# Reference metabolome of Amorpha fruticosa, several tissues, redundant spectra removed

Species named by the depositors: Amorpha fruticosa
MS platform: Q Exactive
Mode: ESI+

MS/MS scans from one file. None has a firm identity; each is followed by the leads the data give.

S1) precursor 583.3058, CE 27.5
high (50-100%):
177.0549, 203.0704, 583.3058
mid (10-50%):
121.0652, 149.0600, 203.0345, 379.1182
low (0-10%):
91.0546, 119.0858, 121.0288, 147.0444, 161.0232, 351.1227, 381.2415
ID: Formula candidates: C37H43O6+ (96% of fragment height). Top candidate: [M+H]+ of C37H42O6. Assuming C37H43O6+: fragment formulas: 379.1182 C22H19O6+, 351.1227 C21H19O5+, 203.0704 C12H11O3+, 203.0345 C11H7O4+, 177.0549 C10H9O3+, 161.0232 C9H5O3+, 149.0600 C9H9O2+, 147.0444 C9H7O2+, 121.0652 C8H9O+, 121.0288 C7H5O2+, 119.0858 C9H11+, 91.0546 C7H7+.

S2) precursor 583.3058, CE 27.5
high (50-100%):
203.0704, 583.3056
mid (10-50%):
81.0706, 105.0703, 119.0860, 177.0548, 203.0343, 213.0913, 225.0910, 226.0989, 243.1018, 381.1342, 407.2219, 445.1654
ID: Formula candidates: C37H43O6+ (83% of fragment height). Assuming C37H43O6+: main product ions: 445.1654 C27H25O6+, 407.2219 C26H31O4+, 381.1342 C22H21O6+, 243.1018 C15H15O3+, 225.0910 C15H13O2+, 213.0913 C14H13O2+, 203.0704 C12H11O3+, 203.0343 C11H7O4+, 177.0548 C10H9O3+, 119.0860 C9H11+, 105.0703 C8H9+, 81.0706 C6H9+.

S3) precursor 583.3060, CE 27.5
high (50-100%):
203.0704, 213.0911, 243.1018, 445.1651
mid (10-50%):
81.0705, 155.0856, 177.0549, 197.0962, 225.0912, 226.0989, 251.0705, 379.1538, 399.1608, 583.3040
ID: Formula candidates: C37H43O6+ (92% of fragment height). Assuming C37H43O6+: assigned ions: 445.1651 C27H25O6+, 399.1608 C26H23O4+, 379.1538 C23H23O5+, 251.0705 C16H11O3+, 243.1018 C15H15O3+, 225.0912 C15H13O2+, 213.0911 C14H13O2+, 203.0704 C12H11O3+, 197.0962 C14H13O+, 177.0549 C10H9O3+, 155.0856 C12H11+, 81.0705 C6H9+.

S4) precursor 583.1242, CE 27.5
high (50-100%):
583.1240 [C32H23O11+ (precursor)]
mid (10-50%):
270.0524 [C15H10O5+•], 285.0759 [C16H13O5+], 300.0630 [C16H12O6+•]
low (0-10%):
137.0234 [C7H5O3+], 164.0470 [C9H8O3+•], 213.0548 [C13H9O3+], 225.0549 [C14H9O3+], 239.0341, 253.0497 [C15H9O4+], 269.0447 [C15H9O5+], 283.0603 [C16H11O5+], 299.0562 [C16H11O6+], 417.0601 [C23H13O8+ (loss of C9H10O3)]
ID: Best ion formula, uncertain: C32H23O11+.

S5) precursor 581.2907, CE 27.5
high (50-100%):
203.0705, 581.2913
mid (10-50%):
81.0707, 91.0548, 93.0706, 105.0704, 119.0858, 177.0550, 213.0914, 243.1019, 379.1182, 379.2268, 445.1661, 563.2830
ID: Formula candidates: C37H41O6+ (83% of fragment height). Assuming C37H41O6+: main product ions: 445.1661 C27H25O6+, 379.2268 C25H31O3+, 379.1182 C22H19O6+, 243.1019 C15H15O3+, 213.0914 C14H13O2+, 203.0705 C12H11O3+, 177.0550 C10H9O3+, 119.0858 C9H11+, 105.0704 C8H9+, 93.0706 C7H9+, 91.0548 C7H7+, 81.0707 C6H9+.

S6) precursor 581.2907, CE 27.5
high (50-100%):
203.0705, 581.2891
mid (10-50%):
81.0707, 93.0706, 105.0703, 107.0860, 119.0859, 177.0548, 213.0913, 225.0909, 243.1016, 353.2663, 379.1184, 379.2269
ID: Formula candidates: C37H41O6+ (77% of fragment height). Assuming C37H41O6+: peaks explained: 379.2269 C25H31O3+, 379.1184 C22H19O6+, 243.1016 C15H15O3+, 225.0909 C15H13O2+, 213.0913 C14H13O2+, 203.0705 C12H11O3+, 177.0548 C10H9O3+, 119.0859 C9H11+, 107.0860 C8H11+, 105.0703 C8H9+, 93.0706 C7H9+, 81.0707 C6H9+.

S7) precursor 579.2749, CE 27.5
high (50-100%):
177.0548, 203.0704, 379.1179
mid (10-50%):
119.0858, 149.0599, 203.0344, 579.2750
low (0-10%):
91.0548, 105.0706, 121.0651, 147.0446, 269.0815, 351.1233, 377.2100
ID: Low-mass fragments fit 121.0651 C8H9O+, 119.0858 C9H11+.

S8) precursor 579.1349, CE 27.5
high (50-100%):
331.0813 [C17H15O7+]
mid (10-50%):
273.0394 [C14H9O6+], 301.0348 [C15H9O7+], 316.0578 [C16H12O7+•]
low (0-10%):
245.0446 [C13H9O5+], 271.0602 [C15H11O5+], 287.0551 [C15H11O6+], 297.0758
ID: [M+H]+ of C26H26O15; probably tricin 7-(6-malonylglucoside), COc1cc(-c2cc(=O)c3c(O)cc(OC4OC(COC(=O)CC(=O)O)C(O)C(O)C4O)cc3o2)cc(OC)c1O or a near isomer.
Ranked candidates: 0.19 COc1cc(-c2[o+]c3cc(O)cc(O)c3cc2OC2OC(COC(=O)CC(=O)O)C(O)C(O)C2O)cc(OC)c1O as [M]+; 0.10 tricin 7-(6-malonylglucoside), COc1cc(-c2cc(=O)c3c(O)cc(OC4OC(COC(=O)CC(=O)O)C(O)C(O)C4O)cc3o2)cc(OC)c1O as [M+H]+; 0.71 none of these

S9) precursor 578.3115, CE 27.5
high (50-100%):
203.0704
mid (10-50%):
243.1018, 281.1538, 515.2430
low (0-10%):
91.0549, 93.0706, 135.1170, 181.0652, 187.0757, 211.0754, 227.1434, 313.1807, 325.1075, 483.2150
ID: Low-mass fragments fit 135.1170 C10H15+.

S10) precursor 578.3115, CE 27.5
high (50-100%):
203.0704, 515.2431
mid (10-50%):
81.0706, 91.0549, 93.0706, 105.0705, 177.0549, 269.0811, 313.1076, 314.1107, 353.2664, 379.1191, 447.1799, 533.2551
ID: Neutral losses: C2H7N to 533.2551. Low-mass fragments fit 105.0705 C8H9+.

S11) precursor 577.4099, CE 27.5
high (50-100%):
67.0551 [C5H7+], 79.0550 [C6H7+], 81.0706 [C6H9+], 91.0549 [C7H7+], 93.0705 [C7H9+], 95.0862 [C7H11+], 105.0703 [C8H9+], 527.3733 [C33H51O5+ (loss of CH6O2)]
mid (10-50%):
55.0551 [C4H7+], 107.0862 [C8H11+], 119.0859 [C9H11+], 131.0858 [C10H11+], 133.1015 [C10H13+], 545.3851 [C33H53O6+ (loss of CH4O)]
ID: Ion C34H57O7+, likely [M+H]+ of C34H56O7; structure open.

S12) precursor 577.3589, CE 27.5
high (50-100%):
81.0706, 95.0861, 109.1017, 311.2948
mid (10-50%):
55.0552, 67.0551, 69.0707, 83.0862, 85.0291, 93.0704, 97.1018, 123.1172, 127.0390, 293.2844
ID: Low-mass fragments fit 127.0390 C6H7O3+, 123.1172 C9H15+, 109.1017 C8H13+, 97.1018 C7H13+, 95.0861 C7H11+, 93.0704 C7H9+.

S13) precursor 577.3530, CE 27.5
high (50-100%):
267.1017 [C17H15O3+], 313.1071 [C18H17O5+], 339.1595 [C21H23O4+]
mid (10-50%):
67.0551 [C5H7+], 81.0707 [C6H9+], 91.0549 [C7H7+], 105.0704 [C8H9+], 109.1018 [C8H13+], 119.0857 [C9H11+], 151.0392 [C8H7O3+], 285.1124 [C17H17O4+], 297.0767 [C17H13O5+], 321.1488 [C21H21O3+], 357.0971
ID: Best ion formula, uncertain: C36H49O6+.

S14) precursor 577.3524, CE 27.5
high (50-100%):
91.0548 [C7H7+], 267.1017 [C17H15O3+]
mid (10-50%):
285.1126 [C17H17O4+], 323.1643 [C21H23O3+]
low (0-10%):
69.0708 [C5H9+], 81.0706 [C6H9+], 95.0860 [C7H11+], 105.0703 [C8H9+], 107.0862 [C8H11+], 121.0652 [C8H9O+], 135.0806 [C9H11O+], 145.1011, 189.0551 [C11H9O3+], 237.0906
ID: Best ion formula, uncertain: C36H49O6+.

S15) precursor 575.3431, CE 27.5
high (50-100%):
81.0706 [C6H9+], 85.0291 [C4H5O2+], 95.0861 [C7H11+]
mid (10-50%):
67.0551 [C5H7+], 69.0707 [C5H9+], 85.0655 [C5H9O+], 93.0705 [C7H9+], 99.0810 [C6H11O+], 107.0861 [C8H11+], 109.1016 [C8H13+], 121.1015 [C9H13+], 149.1328 [C11H17+], 213.1848 [C13H25O2+], 309.2792 [C20H37O2+]
ID: Ion C29H51O11+, likely [M+H]+ of C29H50O11; structure open. Class: Prenol lipids.
